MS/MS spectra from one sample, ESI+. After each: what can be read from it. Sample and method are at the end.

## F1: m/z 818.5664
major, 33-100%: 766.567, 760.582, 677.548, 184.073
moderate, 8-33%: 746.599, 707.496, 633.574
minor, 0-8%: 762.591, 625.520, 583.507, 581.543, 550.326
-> The ion is C47H81NO8P+. This scan alone may not settle the call. RT = 6.9 min

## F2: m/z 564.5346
major, 33-100%: 546.523 [C36H68NO2+], 262.253 [C18H32N+]
moderate, 8-33%: 564.535 [precursor], 528.513 [C36H66NO+], 280.264 [C18H34NO+], 250.253 [C17H32N+]
minor, 0-8%: 544.786, 516.515 [C35H66NO+], 429.375, 391.284, 284.293, 149.024
-> Tentatively the lipid Cer 36:2;O2 (C36H69NO3, [M+H]+). (p = 0.58). RT = 6.9 min

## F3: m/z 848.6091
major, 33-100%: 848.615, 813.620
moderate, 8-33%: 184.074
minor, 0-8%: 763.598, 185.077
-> Ion formula probably C49H87NO8P+. This scan alone may not settle the call. RT = 7.0 min

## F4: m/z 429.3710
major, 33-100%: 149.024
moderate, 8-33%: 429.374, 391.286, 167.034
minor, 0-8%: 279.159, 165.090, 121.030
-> Ion formula probably C29H49O2+. This scan alone may not settle the call. Much of the strong signal is not assigned to this ion. RT = 6.9 min

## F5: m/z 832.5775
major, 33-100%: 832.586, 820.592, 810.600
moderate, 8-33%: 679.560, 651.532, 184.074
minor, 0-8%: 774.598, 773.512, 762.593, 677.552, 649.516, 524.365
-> Ion formula probably C46H84NNaO8P+. This scan alone may not settle the call. Much of the strong signal is not assigned to this ion. RT = 6.8 min

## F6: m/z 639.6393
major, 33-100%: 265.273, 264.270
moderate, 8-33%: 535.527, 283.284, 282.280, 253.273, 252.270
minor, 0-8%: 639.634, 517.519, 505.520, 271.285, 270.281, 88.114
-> Ion formula probably C40H83N2O3+. RT = 7.1 min

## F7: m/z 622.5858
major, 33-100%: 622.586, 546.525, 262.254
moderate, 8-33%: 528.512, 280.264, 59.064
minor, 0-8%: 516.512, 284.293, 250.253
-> Ranked ion formulas (unconfirmed): C38H76N3O3+ (82% of fragment height). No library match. RT = 6.9 min

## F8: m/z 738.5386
major, 33-100%: 738.541 [precursor], 622.588, 579.534 [C37H71O4+], 546.524 [C36H68NO2+], 361.272 [C23H37O3+]
moderate, 8-33%: 694.536 [C41H75O6P+•], 597.524 [C40H69O3+], 378.278, 262.254 [C18H32N+]
minor, 0-8%: 720.527, 622.318, 528.513, 484.280, 407.258, 347.255, 293.283, 280.299, 280.266, 269.226, 203.180
-> Ion formula probably C42H77NO7P+. RT = 7.0 min

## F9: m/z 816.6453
major, 33-100%: 816.645 [precursor], 781.605, 760.581 [C42H83NO8P+], 385.274
moderate, 8-33%: 776.560, 722.540, 635.544, 598.554, 392.291 [C20H43NO4P+], 184.074 [C5H15NO4P+]
minor, 0-8%: 800.572, 800.537, 786.537, 776.622, 763.611, 762.613, 762.580, 758.548, 757.498, 755.496, 675.538, 631.567 [C41H75O4+], 579.533, 506.360 [C26H53NO6P+], 492.349, 478.328 [C24H49NO6P+], 466.335, 388.282, 387.274, 307.302, 294.319
-> Ion formula probably C46H91NO8P+. Likely class: Glycerophospholipids. This scan alone may not settle the call. (p = 0.85). RT = 7.1 min

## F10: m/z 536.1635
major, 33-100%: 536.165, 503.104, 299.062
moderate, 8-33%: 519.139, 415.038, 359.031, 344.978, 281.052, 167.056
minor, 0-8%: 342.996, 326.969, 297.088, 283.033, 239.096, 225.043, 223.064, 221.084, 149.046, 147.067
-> Likely siloxane background ion. (p = 0.95). RT = 6.9 min

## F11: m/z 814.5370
major, 33-100%: 814.540 [precursor]
moderate, 8-33%: 771.492 [C43H73NaO8P+], 673.516, 652.537, 184.074
minor, 0-8%: 812.014, 811.942, 691.525, 651.534, 629.546, 342.309, 341.304, 186.078, 185.077, 164.009 [C2H8NNaO4P+]
-> Ion formula probably C45H78NNaO8P+. Likely class: Glycerophospholipids. (p = 0.82). RT = 6.9 min

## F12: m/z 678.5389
major, 33-100%: 535.527, 265.272, 264.269 [C18H34N+]
moderate, 8-33%: 661.432, 639.627, 537.525 [C35H69O3+], 283.286, 282.282 [C18H36NO+], 253.271
minor, 0-8%: 639.658, 622.320, 605.377, 580.548, 552.540, 549.303, 534.538, 534.512, 517.539, 517.508, 505.513, 504.507, 270.279, 265.179, 252.267 [C17H34N+]
-> Ion formula probably C37H77NO7P+. This scan alone may not settle the call. (p = 0.72). RT = 7.1 min

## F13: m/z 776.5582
major, 33-100%: 776.558 [precursor], 635.539, 392.292 [C20H43NO4P+], 385.273
moderate, 8-33%: 758.549 [C45H77NO6P+], 508.283 [C27H43NO6P+], 307.300 [C21H39O+], 294.316 [C20H40N+]
minor, 0-8%: 774.085, 762.602, 466.330, 448.318, 391.048, 384.055, 354.280, 312.327, 311.237, 289.290, 184.073, 173.133, 171.117, 161.133, 159.117, 157.102, 147.118, 145.102, 143.086, 135.118, 133.102, 131.086, 129.071, 121.102, 119.086, 117.071, 95.087, 93.072
-> Tentatively the lipid PE O-40:7 (C45H78NO7P, [M+H]+). (p = 0.51). RT = 7.1 min

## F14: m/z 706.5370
major, 33-100%: 702.542, 339.290 [C21H39O3+], 313.275 [C19H37O3+]
moderate, 8-33%: 561.523, 390.277 [C24H38O4+•], 364.261 [C22H36O4+•]
minor, 0-8%: 684.527, 671.498, 565.538, 462.297, 438.306, 436.285, 385.274, 361.275, 308.294, 292.299, 279.269 [C19H35O+], 266.284 [C18H36N+], 265.252, 247.240, 184.072, 135.117
-> Ion formula probably C45H72NO5+. Likely class: Glycerolipids. This scan alone may not settle the call. (p = 0.90). RT = 7.0 min

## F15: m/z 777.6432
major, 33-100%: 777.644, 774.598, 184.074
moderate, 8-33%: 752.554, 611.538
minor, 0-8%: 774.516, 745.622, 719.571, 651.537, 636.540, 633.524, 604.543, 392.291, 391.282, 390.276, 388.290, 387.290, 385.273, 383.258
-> Ion formula probably C43H90N2O7P+. This scan alone may not settle the call. RT = 6.8 min

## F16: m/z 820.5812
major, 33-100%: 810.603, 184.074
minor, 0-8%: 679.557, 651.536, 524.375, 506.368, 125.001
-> Ion formula probably C47H83NO8P+. Much of the strong signal is not assigned to this ion. RT = 6.8 min

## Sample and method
Source: Mus musculus
Material: retinal tissue
Time: 1 year old
Method: QTOF positive mode
Sex: male
Title: Metabolomics Workbench ST000681 - GNPS - Retinal tissue knockout to study efflux of cholesterol (AGCA1/G1 double KO - TY and LysM cre)
